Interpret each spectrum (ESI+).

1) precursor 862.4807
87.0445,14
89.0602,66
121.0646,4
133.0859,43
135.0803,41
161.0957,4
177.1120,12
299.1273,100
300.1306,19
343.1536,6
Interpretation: By mass alone: 89.0602 C4H9O2+, 87.0445 C4H7O2+. Commonly read as 89.0602 (polyethylene glycol unit), though other structures fit. Formula: undetermined. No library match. Retention time: 265 s.

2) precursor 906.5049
87.0445,16 C4H7O2+
89.0602,70 C4H9O2+
107.0493,4 C7H7O+
121.0648,6 C8H9O+
131.0703,5 C6H11O3+
133.0859,43
135.0804,45 C9H11O+
161.0959,4 C11H13O+
177.1120,13 C8H17O4+
299.1273,100 C18H19O4+
300.1306,22
343.1534,8 C20H23O5+
Interpretation: Ion formula probably C44H76NO18+. Retention time: 265 s.

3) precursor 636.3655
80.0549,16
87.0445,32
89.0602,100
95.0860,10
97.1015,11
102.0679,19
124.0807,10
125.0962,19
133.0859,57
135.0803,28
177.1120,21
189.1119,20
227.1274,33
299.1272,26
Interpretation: By mass alone: 125.0962 C8H13O+, 97.1015 C7H13+, 95.0860 C7H11+, 89.0602 C4H9O2+, 87.0445 C4H7O2+. Commonly read as 89.0602 (polyethylene glycol unit), though other structures fit. Formula: undetermined. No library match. Retention time: 273 s.

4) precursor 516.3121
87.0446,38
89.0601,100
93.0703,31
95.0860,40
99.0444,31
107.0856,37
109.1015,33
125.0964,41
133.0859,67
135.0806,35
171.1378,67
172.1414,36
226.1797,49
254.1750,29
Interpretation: By mass alone: 135.0806 C9H11O+, 125.0964 C8H13O+, 109.1015 C8H13+, 107.0856 C8H11+, 99.0444 C5H7O2+, 95.0860 C7H11+, 93.0703 C7H9+, 89.0601 C4H9O2+, 87.0446 C4H7O2+. Commonly read as 89.0601 (polyethylene glycol unit), though other structures fit. Formula: undetermined. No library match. Retention time: 276 s.

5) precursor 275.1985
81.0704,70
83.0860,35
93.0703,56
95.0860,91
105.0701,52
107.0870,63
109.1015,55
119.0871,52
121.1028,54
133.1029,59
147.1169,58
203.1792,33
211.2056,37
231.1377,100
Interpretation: By mass alone: 109.1015 C8H13+, 95.0860 C7H11+, 93.0703 C7H9+, 83.0860 C6H11+, 81.0704 C6H9+. Formula: undetermined. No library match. Retention time: 277 s.

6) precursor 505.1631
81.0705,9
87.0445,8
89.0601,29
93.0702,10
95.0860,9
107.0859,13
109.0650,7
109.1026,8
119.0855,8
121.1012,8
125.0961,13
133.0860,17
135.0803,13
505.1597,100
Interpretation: By mass alone: 121.1012 C9H13+, 119.0855 C9H11+, 109.0650 C7H9O+, 107.0859 C8H11+, 95.0860 C7H11+, 93.0702 C7H9+, 89.0601 C4H9O2+, 87.0445 C4H7O2+, 81.0705 C6H9+. Commonly read as 89.0601 (polyethylene glycol unit), though other structures fit. Formula: undetermined. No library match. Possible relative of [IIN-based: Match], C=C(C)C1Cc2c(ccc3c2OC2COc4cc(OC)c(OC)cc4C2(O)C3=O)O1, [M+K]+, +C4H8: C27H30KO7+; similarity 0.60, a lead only. Retention time: 278 s.

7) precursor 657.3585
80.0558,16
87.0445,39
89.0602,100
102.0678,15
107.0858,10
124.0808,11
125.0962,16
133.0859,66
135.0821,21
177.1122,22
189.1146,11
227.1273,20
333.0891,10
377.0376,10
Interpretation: By mass alone: 125.0962 C8H13O+, 107.0858 C8H11+, 89.0602 C4H9O2+, 87.0445 C4H7O2+. Commonly read as 89.0602 (polyethylene glycol unit), though other structures fit. Formula: undetermined. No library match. Retention time: 281 s.

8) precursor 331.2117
81.0704,16 C6H9+
83.0861,12 C6H11+
87.0445,71 C4H7O2+
93.0702,8 C7H9+
95.0859,11 C7H11+
97.1015,11 C7H13+
107.0858,13 C8H11+
115.0391,100 C5H7O3+
121.1012,11 C9H13+
133.0496,11 C5H9O4+ (loss of C12H22O2)
163.1479,46 C12H19+ (loss of C5H12O6)
181.1585,51 C12H21O+ (loss of C5H10O5)
182.1618,9
199.1690,20 C12H23O2+ (loss of C5H8O4)
Interpretation: Ion C17H31O6+, likely [M+H]+ of C17H30O6; structure open. Retention time: 282 s.

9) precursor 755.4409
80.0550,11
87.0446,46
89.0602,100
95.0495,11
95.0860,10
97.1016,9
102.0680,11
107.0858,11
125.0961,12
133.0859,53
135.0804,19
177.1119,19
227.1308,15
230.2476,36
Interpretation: By mass alone: 107.0858 C8H11+, 97.1016 C7H13+, 95.0860 C7H11+, 95.0495 C6H7O+, 89.0602 C4H9O2+, 87.0446 C4H7O2+. Commonly read as 89.0602 (polyethylene glycol unit), though other structures fit. Formula: undetermined. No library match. Retention time: 287 s.

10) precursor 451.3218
81.0705,4 C6H9+
93.0702,4 C7H9+
95.0859,5 C7H11+
107.0859,5 C8H11+
135.0804,4 C9H11O+
268.2632,100 C17H34NO+ (loss of C5H13NO4S)
269.2665,22
451.3198,6 C22H47N2O5S+ (precursor)
Interpretation: Ion formula probably C22H47N2O5S+. This scan alone may not settle the call. Retention time: 291 s.
Ranked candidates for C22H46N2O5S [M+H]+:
- CCCCCCCCCCCCCC(=O)NCCC[N+](C)(C)CC(O)CS(=O)(=O)[O-]: 0.31
- none of these: 0.69

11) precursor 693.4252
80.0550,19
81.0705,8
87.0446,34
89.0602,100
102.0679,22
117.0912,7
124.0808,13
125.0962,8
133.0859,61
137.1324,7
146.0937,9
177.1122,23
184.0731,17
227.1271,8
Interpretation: By mass alone: 137.1324 C10H17+, 125.0962 C8H13O+, 117.0912 C6H13O2+, 89.0602 C4H9O2+, 87.0446 C4H7O2+, 81.0705 C6H9+. Commonly read as 89.0602 (polyethylene glycol unit), though other structures fit. Formula: undetermined. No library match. Retention time: 292 s.

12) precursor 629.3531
80.0558,21
81.0704,15 C6H9+
87.0445,36 C4H7O2+
89.0602,100 C4H9O2+
97.1015,28 C7H13+
102.0679,25
107.0858,19 C8H11+
124.0807,16
125.0961,45 C8H13O+
133.0859,63
177.1120,24 C8H17O4+
189.1119,38 C9H17O4+
227.1273,45 C12H19O4+
369.2273,18 C20H33O6+
Interpretation: Ion formula probably C32H53O12+. This scan alone may not settle the call. Retention time: 296 s.

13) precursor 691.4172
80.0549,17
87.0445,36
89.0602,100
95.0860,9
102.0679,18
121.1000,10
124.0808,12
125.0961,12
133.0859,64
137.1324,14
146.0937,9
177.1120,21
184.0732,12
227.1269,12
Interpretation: By mass alone: 137.1324 C10H17+, 125.0961 C8H13O+, 95.0860 C7H11+, 89.0602 C4H9O2+, 87.0445 C4H7O2+. Commonly read as 89.0602 (polyethylene glycol unit), though other structures fit. Formula: undetermined. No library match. Retention time: 297 s.

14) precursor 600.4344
87.0446,5 C4H7O2+
89.0602,18 C4H9O2+
101.0601,100 C5H9O2+
102.0633,4
117.0912,5 C6H13O2+
133.0860,10
177.1121,5 C8H17O4+
Interpretation: Ion C29H62NO11+, likely [M+NH4]+ of C29H58O11; structure open. Retention time: 298 s.

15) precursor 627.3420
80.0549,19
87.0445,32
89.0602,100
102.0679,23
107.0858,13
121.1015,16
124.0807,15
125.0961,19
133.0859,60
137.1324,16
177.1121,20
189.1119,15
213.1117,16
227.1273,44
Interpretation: By mass alone: 137.1324 C10H17+, 125.0961 C8H13O+, 121.1015 C9H13+, 107.0858 C8H11+, 89.0602 C4H9O2+, 87.0445 C4H7O2+. Commonly read as 89.0602 (polyethylene glycol unit), though other structures fit. Formula: undetermined. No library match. Retention time: 299 s.

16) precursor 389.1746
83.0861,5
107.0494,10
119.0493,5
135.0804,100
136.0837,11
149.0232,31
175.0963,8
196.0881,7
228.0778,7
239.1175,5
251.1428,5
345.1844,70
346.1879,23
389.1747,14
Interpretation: Losses from the precursor: CO2 to 345.1844. Ranked ion formulas (unconfirmed): C25H25O4+, score 0.76. Assuming C25H25O4+: fragment formulas: 345.1844 C24H25O2+, 251.1428 C18H19O+, 175.0963 C8H15O4+, 149.0232 C8H5O3+, 135.0804 C9H11O+, 119.0493 C8H7O+, 107.0494 C7H7O+, 83.0861 C6H11+. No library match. Retention time: 306 s.

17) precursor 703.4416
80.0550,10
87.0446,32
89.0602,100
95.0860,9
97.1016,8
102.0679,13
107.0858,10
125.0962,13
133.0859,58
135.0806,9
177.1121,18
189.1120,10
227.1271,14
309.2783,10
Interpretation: Ranked ion formulas (unconfirmed): C40H63O10+, score 0.69. If right, neutral C40H62O10, [M+H]+. Assuming C40H63O10+: fragments: 309.2783 C20H37O2+, 227.1271 C12H19O4+, 189.1120 C9H17O4+, 135.0806 C9H11O+, 125.0962 C8H13O+, 107.0858 C8H11+, 97.1016 C7H13+, 95.0860 C7H11+, 87.0446 C4H7O2+. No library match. Retention time: 309 s.

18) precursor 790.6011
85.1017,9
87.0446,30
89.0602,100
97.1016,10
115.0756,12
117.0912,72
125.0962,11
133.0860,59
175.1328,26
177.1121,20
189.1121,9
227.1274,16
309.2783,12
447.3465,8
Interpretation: By mass alone: 125.0962 C8H13O+, 117.0912 C6H13O2+, 115.0756 C6H11O2+, 97.1016 C7H13+, 89.0602 C4H9O2+, 87.0446 C4H7O2+, 85.1017 C6H13+. Commonly read as 89.0602 (polyethylene glycol unit), though other structures fit. Formula: undetermined. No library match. Retention time: 309 s.

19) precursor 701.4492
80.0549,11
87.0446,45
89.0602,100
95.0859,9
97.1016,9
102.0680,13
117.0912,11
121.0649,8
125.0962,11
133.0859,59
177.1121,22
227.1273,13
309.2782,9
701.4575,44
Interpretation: By mass alone: 125.0962 C8H13O+, 121.0649 C8H9O+, 117.0912 C6H13O2+, 97.1016 C7H13+, 95.0859 C7H11+, 89.0602 C4H9O2+, 87.0446 C4H7O2+. Commonly read as 89.0602 (polyethylene glycol unit), though other structures fit. Ranked ion formulas (unconfirmed): C37H65O12+, score 0.09. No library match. Retention time: 311 s.

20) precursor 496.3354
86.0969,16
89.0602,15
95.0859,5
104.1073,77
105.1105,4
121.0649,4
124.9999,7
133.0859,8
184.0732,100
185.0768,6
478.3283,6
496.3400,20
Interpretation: By mass alone: 104.1073 C5H14NO+, 89.0602 C4H9O2+, 86.0969 C5H12N+. Commonly read as 104.1073 (choline), though other structures fit. Formula: undetermined. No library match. Retention time: 313 s.

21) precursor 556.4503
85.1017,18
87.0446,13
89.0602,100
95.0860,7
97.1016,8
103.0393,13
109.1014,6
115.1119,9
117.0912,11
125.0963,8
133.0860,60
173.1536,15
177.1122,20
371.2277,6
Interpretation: By mass alone: 125.0963 C8H13O+, 117.0912 C6H13O2+, 115.1119 C7H15O+, 109.1014 C8H13+, 103.0393 C4H7O3+, 97.1016 C7H13+, 95.0860 C7H11+, 89.0602 C4H9O2+, 87.0446 C4H7O2+, 85.1017 C6H13+. Commonly read as 89.0602 (polyethylene glycol unit), though other structures fit. Formula: undetermined. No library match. Retention time: 324 s.

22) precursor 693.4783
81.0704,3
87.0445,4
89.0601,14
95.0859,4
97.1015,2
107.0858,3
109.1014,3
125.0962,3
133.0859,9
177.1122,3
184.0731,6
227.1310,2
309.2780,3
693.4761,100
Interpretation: By mass alone: 125.0962 C8H13O+, 109.1014 C8H13+, 107.0858 C8H11+, 97.1015 C7H13+, 95.0859 C7H11+, 89.0601 C4H9O2+, 87.0445 C4H7O2+, 81.0704 C6H9+. Commonly read as 89.0601 (polyethylene glycol unit), though other structures fit. Ranked ion formulas (unconfirmed): C35H70N2O9P+, score 0.09. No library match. Retention time: 330 s.

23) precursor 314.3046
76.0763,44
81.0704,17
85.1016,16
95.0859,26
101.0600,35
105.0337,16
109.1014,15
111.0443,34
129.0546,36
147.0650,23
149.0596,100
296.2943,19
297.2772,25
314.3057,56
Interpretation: The ion is C19H40NO2+. Retention time: 340 s.

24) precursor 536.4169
81.0704,21 C6H9+
87.0445,28 C4H7O2+
89.0602,52
95.0859,22 C7H11+
103.0393,17 C4H7O3+
109.1027,16
133.0860,28
157.0860,16 C8H13O3+
187.0964,22 C9H15O4+
201.1118,42 C10H17O4+
213.1847,41 C13H25O2+
269.2471,39 C17H33O2+
281.2471,100 C18H33O2+
282.2507,25
Interpretation: Ion C28H58NO8+, likely [M+NH4]+ of C28H54O8; structure open. Retention time: 344 s.
Ranked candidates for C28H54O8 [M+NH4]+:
- CCCCCCC=CCCCCCCCC(=O)OCCOCCOCCOCCOCCOCCO (in silico): 0.20
- none of these: 0.80

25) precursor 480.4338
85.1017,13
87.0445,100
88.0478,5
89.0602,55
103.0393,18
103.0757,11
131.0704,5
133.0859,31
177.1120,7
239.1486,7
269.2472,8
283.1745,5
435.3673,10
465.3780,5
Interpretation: By mass alone: 131.0704 C6H11O3+, 103.0757 C5H11O2+, 103.0393 C4H7O3+, 89.0602 C4H9O2+, 87.0445 C4H7O2+, 85.1017 C6H13+. Commonly read as 89.0602 (polyethylene glycol unit), though other structures fit. Formula: undetermined. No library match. Retention time: 349 s.

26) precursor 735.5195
81.0704,2 C6H9+
83.0862,1 C6H11+
85.0765,2
85.1017,2 C6H13+
87.0445,4 C4H7O2+
89.0602,16 C4H9O2+
95.0859,3 C7H11+
97.1016,2 C7H13+
117.0910,2 C6H13O2+
125.0962,1 C8H13O+
133.0860,9
177.1123,4 C8H17O4+
309.2788,3 C20H37O2+
735.5223,100 C37H76NaO12+ (precursor)
Interpretation: Ion C37H76NaO12+, likely [M+Na]+ of C37H76O12; structure open. Another ion of the same compound would help confirm this. Retention time: 351 s.

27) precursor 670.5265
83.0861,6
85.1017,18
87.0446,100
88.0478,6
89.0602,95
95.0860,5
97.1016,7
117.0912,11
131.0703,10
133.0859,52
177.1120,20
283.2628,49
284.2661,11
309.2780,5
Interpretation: By mass alone: 131.0703 C6H11O3+, 117.0912 C6H13O2+, 97.1016 C7H13+, 89.0602 C4H9O2+, 87.0446 C4H7O2+, 85.1017 C6H13+, 83.0861 C6H11+. Commonly read as 89.0602 (polyethylene glycol unit), though other structures fit. Ranked ion formulas (unconfirmed): C38H72NO8+, score 0.32. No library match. Retention time: 352 s.

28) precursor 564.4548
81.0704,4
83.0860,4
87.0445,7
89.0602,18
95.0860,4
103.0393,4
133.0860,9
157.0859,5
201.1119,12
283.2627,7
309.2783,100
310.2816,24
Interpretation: By mass alone: 89.0602 C4H9O2+, 87.0445 C4H7O2+. Commonly read as 89.0602 (polyethylene glycol unit), though other structures fit. Formula: undetermined. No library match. Retention time: 354 s.

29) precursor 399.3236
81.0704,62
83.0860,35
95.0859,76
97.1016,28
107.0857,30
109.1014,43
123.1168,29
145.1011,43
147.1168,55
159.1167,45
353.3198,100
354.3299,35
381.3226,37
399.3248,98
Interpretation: Losses from the precursor: CH2O2 to 353.3198. By mass alone: 159.1167 C12H15+, 147.1168 C11H15+, 145.1011 C11H13+, 123.1168 C9H15+, 109.1014 C8H13+, 107.0857 C8H11+, 97.1016 C7H13+, 95.0859 C7H11+, 83.0860 C6H11+, 81.0704 C6H9+. Formula: undetermined. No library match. Retention time: 359 s.

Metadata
Listed for the study as a whole: Homo sapiens, environmental samples
MS platform: Orbitrap (Q-Exactive)
Study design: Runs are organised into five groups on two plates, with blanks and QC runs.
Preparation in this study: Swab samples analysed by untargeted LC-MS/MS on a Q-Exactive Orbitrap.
Material: swab
